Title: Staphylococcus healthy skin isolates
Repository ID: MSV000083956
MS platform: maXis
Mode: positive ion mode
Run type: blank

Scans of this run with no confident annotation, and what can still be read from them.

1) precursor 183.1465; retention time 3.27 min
85.065	66	C5H9O+ (C5H10N2 lost)
97.991	82
115.975	63
127.123	90	C7H15N2+ (C3H4O lost)
141.952	96
156.138	999	C9H18NO+ (HCN lost)
159.972	161
165.087	78
177.975	132
183.148	955	precursor
What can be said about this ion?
Ion C10H19N2O+, likely [M+H]+ of C10H18N2O; structure open. This scan alone may not settle the call. Confidence 0.82.

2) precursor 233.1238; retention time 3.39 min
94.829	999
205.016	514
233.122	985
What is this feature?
Tentative composition C11H18N2NaO2+. This ion alone may not settle the call.

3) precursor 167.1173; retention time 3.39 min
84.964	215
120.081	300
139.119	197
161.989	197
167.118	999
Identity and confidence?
Tentative composition C9H15N2O+.

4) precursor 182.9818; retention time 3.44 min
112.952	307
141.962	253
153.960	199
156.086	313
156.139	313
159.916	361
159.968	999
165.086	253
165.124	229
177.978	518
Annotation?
Reads as inorganic or metal-containing ion. This scan alone may not settle the call. Confidence 0.69.

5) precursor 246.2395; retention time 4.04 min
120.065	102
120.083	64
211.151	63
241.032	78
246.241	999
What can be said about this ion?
Tentative composition C14H32NO2+. This scan alone may not settle the call.

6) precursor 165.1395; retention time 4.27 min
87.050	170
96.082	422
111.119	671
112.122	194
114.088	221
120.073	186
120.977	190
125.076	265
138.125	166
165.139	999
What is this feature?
The ion is C10H17N2+. This scan alone may not settle the call. Much of the strong signal is not assigned to this ion.

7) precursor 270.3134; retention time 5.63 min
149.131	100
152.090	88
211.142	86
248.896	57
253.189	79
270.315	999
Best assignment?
Tentative composition C18H40N+.

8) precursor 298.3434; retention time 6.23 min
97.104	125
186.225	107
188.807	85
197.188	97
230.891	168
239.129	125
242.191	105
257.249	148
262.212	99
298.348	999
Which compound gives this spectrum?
Tentative composition C20H44N+. This scan alone may not settle the call.

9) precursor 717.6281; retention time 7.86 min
137.132	72	C10H17+
267.229	63	C17H31O2+
267.268	295	C18H35O+
268.276	68
341.247	70	C23H33O2+
341.302	620	C21H41O3+
342.311	164
359.273	66
359.312	999	C21H43O4+
360.319	114
What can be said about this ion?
Ion C42H85O8+, likely [2M+H]+ of C21H42O4; structure open. This ion alone may not settle the call. Confidence 0.75.

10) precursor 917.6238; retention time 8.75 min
259.165	347
415.173	804
471.236	783
472.239	362
527.299	865	C31H43O7+
528.299	399
693.363	314	C40H53O10+
749.424	999	C44H61O10+
750.427	417
789.991	392
Annotation?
[M+H]+ of C56H84O10; best candidate, uncertain: CC(C)(C)c1cc(CCC(=O)OCC(CO)(COC(=O)CCc2cc(C(C)(C)C)c(O)c(C(C)(C)C)c2)COC(=O)CCc2cc(C(C)(C)C)c(O)c(C(C)(C)C)c2)cc(C(C)(C)C)c1O. Confidence 0.63.
Possible structures for C56H84O10 [M+H]+ (probability): CC(C)(C)c1cc(CCC(=O)OCC(CO)(COC(=O)CCc2cc(C(C)(C)C)c(O)c(C(C)(C)C)c2)COC(=O)CCc2cc(C(C)(C)C)c(O)c(C(C)(C)C)c2)cc(C(C)(C)C)c1O (0.63); something else (0.37)
